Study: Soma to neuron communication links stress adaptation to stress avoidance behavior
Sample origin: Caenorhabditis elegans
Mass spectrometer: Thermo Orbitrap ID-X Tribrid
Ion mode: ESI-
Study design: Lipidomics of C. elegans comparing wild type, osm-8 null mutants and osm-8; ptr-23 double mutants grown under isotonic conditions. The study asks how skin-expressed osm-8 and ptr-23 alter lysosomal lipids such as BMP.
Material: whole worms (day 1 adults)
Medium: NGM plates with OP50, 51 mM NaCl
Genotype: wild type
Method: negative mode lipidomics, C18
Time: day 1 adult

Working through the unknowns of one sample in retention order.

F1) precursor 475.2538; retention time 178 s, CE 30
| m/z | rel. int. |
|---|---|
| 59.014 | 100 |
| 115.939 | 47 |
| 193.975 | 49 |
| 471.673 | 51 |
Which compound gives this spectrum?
Ion formula probably C23H39O10-. This ion alone may not settle the call. The spectrum may be mixed.

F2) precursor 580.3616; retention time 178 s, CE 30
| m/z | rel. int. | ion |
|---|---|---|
| 225.008 | 2 |  |
| 242.079 | 2 |  |
| 281.249 | 100 | C18H33O2- |
| 282.253 | 4 |  |
| 358.995 | 3 |  |
| 506.326 | 14 | C25H49NO7P- |
What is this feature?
Likely the lipid LPC 18:1 (C26H52NO7P, [M+CH3COO]-). Estimated probability 0.87.

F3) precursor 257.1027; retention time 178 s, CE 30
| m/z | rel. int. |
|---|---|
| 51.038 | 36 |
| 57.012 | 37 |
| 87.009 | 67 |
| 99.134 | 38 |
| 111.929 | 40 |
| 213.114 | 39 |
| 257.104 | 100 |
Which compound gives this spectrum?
Ion formula probably C12H17O6-. The spectrum may be mixed.

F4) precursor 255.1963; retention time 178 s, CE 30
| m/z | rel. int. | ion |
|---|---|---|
| 211.133 | 8 | C12H19O3- |
| 243.955 | 7 |  |
| 255.197 | 100 | C15H27O3- precursor |
Best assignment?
Ion formula probably C15H27O3-. This scan alone may not settle the call. Estimated probability 0.83. The spectrum may be mixed.

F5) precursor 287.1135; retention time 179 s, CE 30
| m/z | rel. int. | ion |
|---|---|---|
| 59.014 | 100 | C2H3O2- |
| 87.009 | 16 | C3H3O3- |
| 120.006 | 9 |  |
| 121.927 | 10 |  |
| 227.974 | 13 |  |
| 287.115 | 20 | C13H19O7- precursor |
What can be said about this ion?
Ion formula probably C13H19O7-. Estimated probability 0.56. The spectrum may be mixed.

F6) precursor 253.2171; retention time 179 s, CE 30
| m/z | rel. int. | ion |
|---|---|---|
| 121.132 | 9 |  |
| 171.103 | 10 |  |
| 209.155 | 35 | C13H21O2- |
| 253.217 | 100 | C16H29O2- precursor |
What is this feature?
Ion C16H29O2-, likely [M-H]- of C16H30O2; structure open. Estimated probability 0.73. The spectrum may be mixed.

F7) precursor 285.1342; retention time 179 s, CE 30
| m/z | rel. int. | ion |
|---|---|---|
| 59.014 | 100 | C2H3O2- |
| 87.009 | 50 | C3H3O3- |
| 111.005 | 51 |  |
| 267.198 | 48 |  |
Annotation?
Ion formula probably C14H21O6-. This scan alone may not settle the call. Estimated probability 0.85. The spectrum may be mixed.

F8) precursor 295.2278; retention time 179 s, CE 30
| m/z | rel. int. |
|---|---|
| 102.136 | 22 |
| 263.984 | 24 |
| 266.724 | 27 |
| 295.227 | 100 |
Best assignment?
Ion formula probably C18H31O3-. This scan alone may not settle the call. The spectrum may be mixed.

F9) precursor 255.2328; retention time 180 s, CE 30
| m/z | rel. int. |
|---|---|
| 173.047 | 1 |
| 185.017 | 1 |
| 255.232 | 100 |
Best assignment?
Ion formula C16H31O2-; adduct and structure open. This scan alone may not settle the call.

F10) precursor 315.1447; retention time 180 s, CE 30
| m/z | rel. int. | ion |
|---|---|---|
| 51.917 | 16 |  |
| 59.014 | 100 | C2H3O2- |
| 87.009 | 23 | C3H3O3- |
| 90.021 | 18 |  |
| 315.144 | 20 | C15H23O7- precursor |
Which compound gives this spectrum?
Ion formula C15H23O7-; adduct and structure open. This scan alone may not settle the call. Estimated probability 0.91. The spectrum may be mixed.

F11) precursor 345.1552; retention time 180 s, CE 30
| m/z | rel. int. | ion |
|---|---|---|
| 59.014 | 100 | C2H3O2- |
| 87.009 | 37 | C3H3O3- |
| 206.069 | 30 |  |
| 345.156 | 41 | C16H25O8- precursor |
Identity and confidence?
Ion formula probably C16H25O8-. Estimated probability 0.64. The spectrum may be mixed.

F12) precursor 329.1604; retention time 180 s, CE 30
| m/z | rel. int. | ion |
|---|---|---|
| 59.014 | 100 | C2H3O2- |
| 69.051 | 27 |  |
| 87.009 | 31 | C3H3O3- |
| 123.029 | 28 |  |
| 143.072 | 48 | C7H11O3- |
| 250.972 | 27 |  |
| 329.162 | 86 | C16H25O7- precursor |
Annotation?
Ion formula probably C16H25O7-. This scan alone may not settle the call. Estimated probability 0.88.

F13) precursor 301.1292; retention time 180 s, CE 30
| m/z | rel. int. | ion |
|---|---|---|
| 59.014 | 20 | C2H3O2- |
| 217.072 | 100 | C9H13O6- |
| 285.135 | 65 |  |
Which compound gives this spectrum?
Ion formula probably C14H21O7-. This scan alone may not settle the call. Estimated probability 0.73. The spectrum may be mixed.

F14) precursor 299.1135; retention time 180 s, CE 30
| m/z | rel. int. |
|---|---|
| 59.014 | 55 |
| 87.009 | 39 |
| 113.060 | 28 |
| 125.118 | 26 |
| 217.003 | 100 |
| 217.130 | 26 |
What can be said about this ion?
Ion formula probably C14H19O7-. This scan alone may not settle the call. The spectrum may be mixed.

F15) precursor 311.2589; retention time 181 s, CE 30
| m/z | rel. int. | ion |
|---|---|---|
| 67.009 | 17 |  |
| 223.206 | 20 | C15H27O- |
| 311.260 | 100 | C19H35O3- precursor |
Annotation?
Ion formula probably C19H35O3-. Estimated probability 0.53. The spectrum may be mixed.
Chance of each structure for C19H36O3 [M-H]-: 16-oxononadecanoic acid, CCCC(=O)CCCCCCCCCCCCCCC(=O)O 13%; not listed 87%
